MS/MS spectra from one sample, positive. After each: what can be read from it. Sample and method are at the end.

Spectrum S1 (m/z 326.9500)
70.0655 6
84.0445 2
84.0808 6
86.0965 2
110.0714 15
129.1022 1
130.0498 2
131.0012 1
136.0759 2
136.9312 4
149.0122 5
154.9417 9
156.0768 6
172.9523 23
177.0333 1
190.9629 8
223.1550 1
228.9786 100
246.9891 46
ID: By mass alone: 110.0714 C5H8N3+, 84.0808 C5H10N+, 70.0655 C4H8N+. tR 19 s.

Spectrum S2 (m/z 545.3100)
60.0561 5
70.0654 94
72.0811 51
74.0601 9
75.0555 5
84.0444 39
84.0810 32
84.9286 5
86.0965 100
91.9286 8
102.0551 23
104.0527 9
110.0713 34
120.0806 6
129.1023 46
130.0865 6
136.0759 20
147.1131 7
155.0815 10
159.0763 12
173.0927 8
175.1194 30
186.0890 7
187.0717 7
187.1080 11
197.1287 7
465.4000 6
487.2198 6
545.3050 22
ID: By mass alone: 159.0763 C6H11N2O3+, 155.0815 C7H11N2O2+, 147.1131 C6H15N2O2+, 136.0759 C8H10NO+, 130.0865 C6H12NO2+, 129.1023 C6H13N2O+, 120.0806 C8H10N+, 110.0713 C5H8N3+, 102.0551 C4H8NO2+, 86.0965 C5H12N+, 84.0810 C5H10N+, 84.0444 C4H6NO+, 75.0555 C2H7N2O+, 74.0601 C3H8NO+, 72.0811 C4H10N+, 70.0654 C4H8N+. tR 152 s.

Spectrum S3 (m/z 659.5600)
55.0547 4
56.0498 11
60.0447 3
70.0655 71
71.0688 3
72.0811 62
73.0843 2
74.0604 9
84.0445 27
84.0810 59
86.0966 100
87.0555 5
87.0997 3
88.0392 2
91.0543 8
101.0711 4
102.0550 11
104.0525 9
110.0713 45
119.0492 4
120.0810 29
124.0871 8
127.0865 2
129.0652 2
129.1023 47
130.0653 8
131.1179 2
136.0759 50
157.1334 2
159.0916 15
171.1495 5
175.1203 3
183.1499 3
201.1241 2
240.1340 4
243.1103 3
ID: By mass alone: 159.0916 C10H11N2+, 136.0759 C8H10NO+, 130.0653 C9H8N+, 129.1023 C6H13N2O+, 124.0871 C6H10N3+, 120.0810 C8H10N+, 110.0713 C5H8N3+, 102.0550 C4H8NO2+, 91.0543 C7H7+, 86.0966 C5H12N+, 84.0810 C5H10N+, 84.0445 C4H6NO+, 74.0604 C3H8NO+, 72.0811 C4H10N+, 70.0655 C4H8N+, 56.0498 C3H6N+. tR 226 s.

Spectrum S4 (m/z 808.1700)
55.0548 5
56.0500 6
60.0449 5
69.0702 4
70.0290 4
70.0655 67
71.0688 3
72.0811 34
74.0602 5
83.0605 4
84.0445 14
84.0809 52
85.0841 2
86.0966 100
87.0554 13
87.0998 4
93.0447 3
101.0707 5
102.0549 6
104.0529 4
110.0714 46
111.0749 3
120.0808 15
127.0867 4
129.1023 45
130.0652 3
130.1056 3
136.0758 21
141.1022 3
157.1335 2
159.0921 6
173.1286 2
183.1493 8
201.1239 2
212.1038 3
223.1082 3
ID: By mass alone: 159.0921 C10H11N2+, 136.0758 C8H10NO+, 129.1023 C6H13N2O+, 120.0808 C8H10N+, 110.0714 C5H8N3+, 102.0549 C4H8NO2+, 87.0554 C3H7N2O+, 86.0966 C5H12N+, 84.0809 C5H10N+, 84.0445 C4H6NO+, 72.0811 C4H10N+, 70.0655 C4H8N+, 60.0449 C2H6NO+, 56.0500 C3H6N+. tR 251 s.

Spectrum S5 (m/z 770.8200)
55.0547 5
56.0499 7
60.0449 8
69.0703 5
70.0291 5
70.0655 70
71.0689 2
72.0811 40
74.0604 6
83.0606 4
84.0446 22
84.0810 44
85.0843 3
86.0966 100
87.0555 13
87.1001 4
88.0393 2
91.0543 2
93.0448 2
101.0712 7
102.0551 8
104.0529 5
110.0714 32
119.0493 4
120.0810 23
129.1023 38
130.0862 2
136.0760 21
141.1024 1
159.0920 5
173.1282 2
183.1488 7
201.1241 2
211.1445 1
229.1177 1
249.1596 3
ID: By mass alone: 136.0760 C8H10NO+, 129.1023 C6H13N2O+, 120.0810 C8H10N+, 110.0714 C5H8N3+, 102.0551 C4H8NO2+, 101.0712 C4H9N2O+, 87.0555 C3H7N2O+, 86.0966 C5H12N+, 84.0810 C5H10N+, 84.0446 C4H6NO+, 74.0604 C3H8NO+, 72.0811 C4H10N+, 70.0655 C4H8N+, 69.0703 C5H9+, 60.0449 C2H6NO+, 56.0499 C3H6N+, 55.0547 C4H7+. tR 252 s.

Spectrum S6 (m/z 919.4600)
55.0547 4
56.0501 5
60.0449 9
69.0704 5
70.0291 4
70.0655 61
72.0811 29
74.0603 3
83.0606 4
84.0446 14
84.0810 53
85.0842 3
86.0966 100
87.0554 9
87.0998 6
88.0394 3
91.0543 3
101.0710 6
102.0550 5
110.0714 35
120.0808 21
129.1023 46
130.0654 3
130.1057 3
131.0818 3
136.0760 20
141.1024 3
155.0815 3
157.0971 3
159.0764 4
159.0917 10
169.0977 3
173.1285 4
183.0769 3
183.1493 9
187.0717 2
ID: By mass alone: 159.0917 C10H11N2+, 136.0760 C8H10NO+, 129.1023 C6H13N2O+, 120.0808 C8H10N+, 110.0714 C5H8N3+, 102.0550 C4H8NO2+, 101.0710 C4H9N2O+, 87.0554 C3H7N2O+, 86.0966 C5H12N+, 84.0810 C5H10N+, 84.0446 C4H6NO+, 72.0811 C4H10N+, 70.0655 C4H8N+, 69.0704 C5H9+, 60.0449 C2H6NO+, 56.0501 C3H6N+. tR 252 s.

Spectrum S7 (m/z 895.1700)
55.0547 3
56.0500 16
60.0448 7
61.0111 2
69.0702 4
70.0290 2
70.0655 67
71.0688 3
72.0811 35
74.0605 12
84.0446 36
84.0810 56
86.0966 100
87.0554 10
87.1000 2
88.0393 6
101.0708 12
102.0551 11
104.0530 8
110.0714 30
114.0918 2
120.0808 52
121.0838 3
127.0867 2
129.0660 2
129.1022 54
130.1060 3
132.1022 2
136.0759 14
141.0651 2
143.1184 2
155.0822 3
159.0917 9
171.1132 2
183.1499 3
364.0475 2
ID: By mass alone: 159.0917 C10H11N2+, 136.0759 C8H10NO+, 129.1022 C6H13N2O+, 120.0808 C8H10N+, 110.0714 C5H8N3+, 102.0551 C4H8NO2+, 101.0708 C4H9N2O+, 88.0393 C3H6NO2+, 87.0554 C3H7N2O+, 86.0966 C5H12N+, 84.0810 C5H10N+, 84.0446 C4H6NO+, 74.0605 C3H8NO+, 72.0811 C4H10N+, 70.0655 C4H8N+, 60.0448 C2H6NO+, 56.0500 C3H6N+. tR 253 s.

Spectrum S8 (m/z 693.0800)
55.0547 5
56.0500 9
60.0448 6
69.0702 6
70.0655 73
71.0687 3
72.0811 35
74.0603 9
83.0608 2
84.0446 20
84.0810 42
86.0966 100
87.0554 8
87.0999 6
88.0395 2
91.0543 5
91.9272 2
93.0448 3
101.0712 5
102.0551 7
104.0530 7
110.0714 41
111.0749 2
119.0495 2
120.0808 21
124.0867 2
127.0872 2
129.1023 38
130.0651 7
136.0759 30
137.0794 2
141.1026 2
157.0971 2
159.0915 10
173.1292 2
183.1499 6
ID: By mass alone: 159.0915 C10H11N2+, 136.0759 C8H10NO+, 130.0651 C9H8N+, 129.1023 C6H13N2O+, 120.0808 C8H10N+, 110.0714 C5H8N3+, 102.0551 C4H8NO2+, 101.0712 C4H9N2O+, 91.0543 C7H7+, 87.0554 C3H7N2O+, 86.0966 C5H12N+, 84.0810 C5H10N+, 84.0446 C4H6NO+, 74.0603 C3H8NO+, 72.0811 C4H10N+, 70.0655 C4H8N+, 69.0702 C5H9+, 60.0448 C2H6NO+, 56.0500 C3H6N+, 55.0547 C4H7+. tR 255 s.

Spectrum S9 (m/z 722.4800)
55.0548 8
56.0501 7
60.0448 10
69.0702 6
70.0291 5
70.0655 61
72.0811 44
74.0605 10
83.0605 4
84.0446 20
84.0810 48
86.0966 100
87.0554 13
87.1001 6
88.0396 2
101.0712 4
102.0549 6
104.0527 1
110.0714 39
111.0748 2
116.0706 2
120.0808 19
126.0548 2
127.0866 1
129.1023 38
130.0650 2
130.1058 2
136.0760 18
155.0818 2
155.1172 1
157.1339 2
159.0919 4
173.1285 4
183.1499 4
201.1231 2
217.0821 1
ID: By mass alone: 136.0760 C8H10NO+, 129.1023 C6H13N2O+, 120.0808 C8H10N+, 110.0714 C5H8N3+, 102.0549 C4H8NO2+, 87.0554 C3H7N2O+, 86.0966 C5H12N+, 84.0810 C5H10N+, 84.0446 C4H6NO+, 74.0605 C3H8NO+, 72.0811 C4H10N+, 70.0655 C4H8N+, 69.0702 C5H9+, 60.0448 C2H6NO+, 56.0501 C3H6N+, 55.0548 C4H7+. tR 255 s.

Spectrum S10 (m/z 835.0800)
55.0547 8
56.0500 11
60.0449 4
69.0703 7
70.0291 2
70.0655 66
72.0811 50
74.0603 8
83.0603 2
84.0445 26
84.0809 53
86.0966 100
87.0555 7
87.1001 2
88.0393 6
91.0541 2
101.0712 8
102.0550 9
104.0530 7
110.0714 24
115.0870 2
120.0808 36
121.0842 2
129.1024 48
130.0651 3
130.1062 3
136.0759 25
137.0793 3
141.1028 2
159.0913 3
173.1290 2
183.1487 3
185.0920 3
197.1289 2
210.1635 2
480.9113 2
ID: By mass alone: 136.0759 C8H10NO+, 129.1024 C6H13N2O+, 120.0808 C8H10N+, 110.0714 C5H8N3+, 102.0550 C4H8NO2+, 101.0712 C4H9N2O+, 88.0393 C3H6NO2+, 87.0555 C3H7N2O+, 86.0966 C5H12N+, 84.0809 C5H10N+, 84.0445 C4H6NO+, 74.0603 C3H8NO+, 72.0811 C4H10N+, 70.0655 C4H8N+, 69.0703 C5H9+, 56.0500 C3H6N+, 55.0547 C4H7+. tR 258 s.

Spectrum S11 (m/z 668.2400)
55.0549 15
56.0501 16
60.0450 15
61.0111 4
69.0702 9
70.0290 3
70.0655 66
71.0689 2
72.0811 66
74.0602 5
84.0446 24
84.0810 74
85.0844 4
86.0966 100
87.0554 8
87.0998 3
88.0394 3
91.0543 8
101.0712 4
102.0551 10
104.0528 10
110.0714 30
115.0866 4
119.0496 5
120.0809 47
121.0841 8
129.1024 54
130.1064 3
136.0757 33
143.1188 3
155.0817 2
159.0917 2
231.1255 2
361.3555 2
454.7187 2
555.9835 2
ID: By mass alone: 136.0757 C8H10NO+, 129.1024 C6H13N2O+, 120.0809 C8H10N+, 110.0714 C5H8N3+, 102.0551 C4H8NO2+, 91.0543 C7H7+, 87.0554 C3H7N2O+, 86.0966 C5H12N+, 84.0810 C5H10N+, 84.0446 C4H6NO+, 72.0811 C4H10N+, 70.0655 C4H8N+, 69.0702 C5H9+, 60.0450 C2H6NO+, 56.0501 C3H6N+, 55.0549 C4H7+. tR 264 s.

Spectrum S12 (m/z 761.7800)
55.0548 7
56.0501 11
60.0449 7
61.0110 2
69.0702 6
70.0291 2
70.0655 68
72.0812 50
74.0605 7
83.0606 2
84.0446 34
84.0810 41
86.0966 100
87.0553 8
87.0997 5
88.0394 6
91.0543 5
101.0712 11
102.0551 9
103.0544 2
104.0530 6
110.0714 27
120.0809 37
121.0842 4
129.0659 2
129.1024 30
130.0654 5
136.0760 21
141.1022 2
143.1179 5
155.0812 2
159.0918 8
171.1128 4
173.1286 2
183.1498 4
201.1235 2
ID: By mass alone: 159.0918 C10H11N2+, 136.0760 C8H10NO+, 130.0654 C9H8N+, 129.1024 C6H13N2O+, 120.0809 C8H10N+, 110.0714 C5H8N3+, 102.0551 C4H8NO2+, 101.0712 C4H9N2O+, 91.0543 C7H7+, 88.0394 C3H6NO2+, 87.0553 C3H7N2O+, 86.0966 C5H12N+, 84.0810 C5H10N+, 84.0446 C4H6NO+, 74.0605 C3H8NO+, 72.0812 C4H10N+, 70.0655 C4H8N+, 69.0702 C5H9+, 60.0449 C2H6NO+, 56.0501 C3H6N+, 55.0548 C4H7+. tR 285 s.

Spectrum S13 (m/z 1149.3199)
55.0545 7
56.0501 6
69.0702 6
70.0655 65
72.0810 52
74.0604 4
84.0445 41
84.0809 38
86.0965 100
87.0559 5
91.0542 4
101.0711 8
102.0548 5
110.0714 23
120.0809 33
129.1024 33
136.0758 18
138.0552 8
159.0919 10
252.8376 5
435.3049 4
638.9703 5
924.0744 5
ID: By mass alone: 159.0919 C10H11N2+, 138.0552 C7H8NO2+, 136.0758 C8H10NO+, 129.1024 C6H13N2O+, 120.0809 C8H10N+, 110.0714 C5H8N3+, 101.0711 C4H9N2O+, 86.0965 C5H12N+, 84.0809 C5H10N+, 84.0445 C4H6NO+, 72.0810 C4H10N+, 70.0655 C4H8N+, 69.0702 C5H9+, 56.0501 C3H6N+, 55.0545 C4H7+. tR 292 s.

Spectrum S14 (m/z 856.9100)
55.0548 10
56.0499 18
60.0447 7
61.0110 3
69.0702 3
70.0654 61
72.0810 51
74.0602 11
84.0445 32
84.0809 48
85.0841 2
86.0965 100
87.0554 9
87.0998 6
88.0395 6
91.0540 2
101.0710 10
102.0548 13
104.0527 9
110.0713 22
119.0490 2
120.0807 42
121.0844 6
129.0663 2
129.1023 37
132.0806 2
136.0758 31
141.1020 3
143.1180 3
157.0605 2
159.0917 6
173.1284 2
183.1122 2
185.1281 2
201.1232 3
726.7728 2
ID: By mass alone: 159.0917 C10H11N2+, 136.0758 C8H10NO+, 129.1023 C6H13N2O+, 120.0807 C8H10N+, 110.0713 C5H8N3+, 102.0548 C4H8NO2+, 101.0710 C4H9N2O+, 88.0395 C3H6NO2+, 87.0554 C3H7N2O+, 86.0965 C5H12N+, 84.0809 C5H10N+, 84.0445 C4H6NO+, 74.0602 C3H8NO+, 72.0810 C4H10N+, 70.0654 C4H8N+, 60.0447 C2H6NO+, 56.0499 C3H6N+, 55.0548 C4H7+. tR 307 s.

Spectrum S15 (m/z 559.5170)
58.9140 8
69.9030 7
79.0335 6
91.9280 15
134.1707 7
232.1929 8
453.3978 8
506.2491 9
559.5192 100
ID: Ion formula C34H68N2NaO2+; adduct and structure open. Another ion of the same compound would help confirm this. tR 655 s.

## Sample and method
Species: Mus musculus
Instrument: Q Exactive
Preparation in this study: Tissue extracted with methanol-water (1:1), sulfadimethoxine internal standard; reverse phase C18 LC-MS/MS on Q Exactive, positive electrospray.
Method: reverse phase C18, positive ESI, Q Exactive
Extract: methanol-water (1:1)
Title: ABX 3D Mouse Plates 1-16
Keywords: 3DMouse
